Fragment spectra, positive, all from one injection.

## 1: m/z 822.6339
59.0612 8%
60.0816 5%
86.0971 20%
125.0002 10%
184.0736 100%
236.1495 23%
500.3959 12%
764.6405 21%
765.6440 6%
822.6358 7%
Probably PC O-40:5, C48H88NO7P, as [M+H]+. Confidence 0.84. RT 819 s.
Peak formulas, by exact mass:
60.0816: C3H10N+
86.0971: C5H12N+
125.0002: C2H6O4P+
822.6358: C48H89NO7P+ (precursor)

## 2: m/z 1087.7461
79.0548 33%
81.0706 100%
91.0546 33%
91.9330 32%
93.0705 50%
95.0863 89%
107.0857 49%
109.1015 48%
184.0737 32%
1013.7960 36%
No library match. Formula: undetermined. Fragments with one fitting formula: 109.1015 C8H13+, 107.0857 C8H11+, 95.0863 C7H11+, 93.0705 C7H9+, 91.0546 C7H7+, 81.0706 C6H9+, 79.0548 C6H7+. Often a marker: 91.0546 (benzyl or tropylium); isomers are possible. RT 819 s.

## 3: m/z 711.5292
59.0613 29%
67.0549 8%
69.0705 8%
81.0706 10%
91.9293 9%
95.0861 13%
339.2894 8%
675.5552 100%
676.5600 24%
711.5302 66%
Tentative composition C41H76O7P+. Another ion of the same compound would help confirm this. Much of the strong signal is not assigned to this ion. RT 819 s.

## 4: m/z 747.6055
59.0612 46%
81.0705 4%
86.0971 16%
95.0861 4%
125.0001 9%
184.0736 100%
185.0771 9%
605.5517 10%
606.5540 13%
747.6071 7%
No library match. Formula: undetermined. Fragments with one fitting formula: 86.0971 C5H12N+, 59.0612 C2H7N2+. RT 821 s.

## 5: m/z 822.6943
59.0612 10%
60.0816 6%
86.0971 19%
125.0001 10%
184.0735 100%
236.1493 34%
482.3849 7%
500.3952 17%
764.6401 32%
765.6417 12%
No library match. Formula: undetermined. Fragments with one fitting formula: 86.0971 C5H12N+, 60.0816 C3H10N+, 59.0612 C2H7N2+. RT 821 s.

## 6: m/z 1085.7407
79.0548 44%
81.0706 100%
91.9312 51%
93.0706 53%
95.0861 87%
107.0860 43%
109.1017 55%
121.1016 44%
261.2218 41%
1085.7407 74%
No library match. Formula: undetermined. Fragments with one fitting formula: 121.1016 C9H13+, 109.1017 C8H13+, 107.0860 C8H11+, 95.0861 C7H11+, 93.0706 C7H9+, 81.0706 C6H9+, 79.0548 C6H7+. RT 822 s.

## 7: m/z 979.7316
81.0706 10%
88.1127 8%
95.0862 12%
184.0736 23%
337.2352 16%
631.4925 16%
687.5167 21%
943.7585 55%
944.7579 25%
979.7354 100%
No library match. Formula: undetermined. Neutral losses: HCl to 943.7585. Fragments with one fitting formula: 95.0862 C7H11+, 88.1127 C5H14N+, 81.0706 C6H9+. RT 822 s.

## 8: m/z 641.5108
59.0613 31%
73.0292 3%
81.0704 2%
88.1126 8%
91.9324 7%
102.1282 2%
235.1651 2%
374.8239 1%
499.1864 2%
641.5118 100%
Tentative composition C39H70NaO5+. This scan alone may not settle the call. RT 822 s.

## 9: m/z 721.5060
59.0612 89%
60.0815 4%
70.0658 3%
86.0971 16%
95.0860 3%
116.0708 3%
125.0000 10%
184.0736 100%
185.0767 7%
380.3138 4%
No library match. Formula: undetermined. Fragments with one fitting formula: 86.0971 C5H12N+, 59.0612 C2H7N2+. RT 822 s.

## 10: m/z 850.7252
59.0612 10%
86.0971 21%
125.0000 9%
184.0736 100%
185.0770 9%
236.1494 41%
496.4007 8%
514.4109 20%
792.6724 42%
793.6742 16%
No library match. Formula: undetermined. Fragments with one fitting formula: 86.0971 C5H12N+, 59.0612 C2H7N2+. RT 823 s.

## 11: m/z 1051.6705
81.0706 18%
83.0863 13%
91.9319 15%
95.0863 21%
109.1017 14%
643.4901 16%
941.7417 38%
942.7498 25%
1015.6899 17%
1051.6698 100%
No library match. Formula: undetermined. Fragments with one fitting formula: 109.1017 C8H13+, 95.0863 C7H11+, 83.0863 C6H11+, 81.0706 C6H9+. RT 824 s.

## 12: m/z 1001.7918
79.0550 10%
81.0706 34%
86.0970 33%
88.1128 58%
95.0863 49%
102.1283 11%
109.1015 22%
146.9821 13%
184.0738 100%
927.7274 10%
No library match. Formula: undetermined. Fragments with one fitting formula: 109.1015 C8H13+, 102.1283 C6H16N+, 95.0863 C7H11+, 88.1128 C5H14N+, 86.0970 C5H12N+, 81.0706 C6H9+, 79.0550 C6H7+. RT 824 s.

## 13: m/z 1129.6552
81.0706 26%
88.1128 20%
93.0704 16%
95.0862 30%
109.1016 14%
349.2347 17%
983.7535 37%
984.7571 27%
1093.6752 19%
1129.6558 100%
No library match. Formula: undetermined. Fragments with one fitting formula: 109.1016 C8H13+, 95.0862 C7H11+, 93.0704 C7H9+, 88.1128 C5H14N+, 81.0706 C6H9+. RT 825 s.

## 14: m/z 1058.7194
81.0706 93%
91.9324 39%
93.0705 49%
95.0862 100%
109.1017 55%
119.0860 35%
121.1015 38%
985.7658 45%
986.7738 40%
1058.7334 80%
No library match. Formula: undetermined. Fragments with one fitting formula: 121.1015 C9H13+, 119.0860 C9H11+, 109.1017 C8H13+, 95.0862 C7H11+, 93.0705 C7H9+, 81.0706 C6H9+. RT 825 s.

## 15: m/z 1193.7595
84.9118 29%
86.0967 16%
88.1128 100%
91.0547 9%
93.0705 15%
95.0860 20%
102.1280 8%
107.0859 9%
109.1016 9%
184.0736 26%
Tentative composition C64H109N2O18+. This scan alone may not settle the call. Confidence 0.71. RT 825 s.
Peak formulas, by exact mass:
86.0967: C5H12N+
88.1128: C5H14N+
91.0547: C7H7+
93.0705: C7H9+
95.0860: C7H11+
102.1280: C6H16N+
107.0859: C8H11+
109.1016: C8H13+

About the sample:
Organism or sample type: Homo sapiens
Instrument: Q-Exactive
Preparation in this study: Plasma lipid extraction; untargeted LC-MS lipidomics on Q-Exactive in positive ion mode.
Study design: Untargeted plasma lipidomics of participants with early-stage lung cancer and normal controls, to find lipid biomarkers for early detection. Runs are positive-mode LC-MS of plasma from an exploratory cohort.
Sample: material: plasma; clinical group: normal control; method: positive mode LC-MS, Q-Exactive
Title: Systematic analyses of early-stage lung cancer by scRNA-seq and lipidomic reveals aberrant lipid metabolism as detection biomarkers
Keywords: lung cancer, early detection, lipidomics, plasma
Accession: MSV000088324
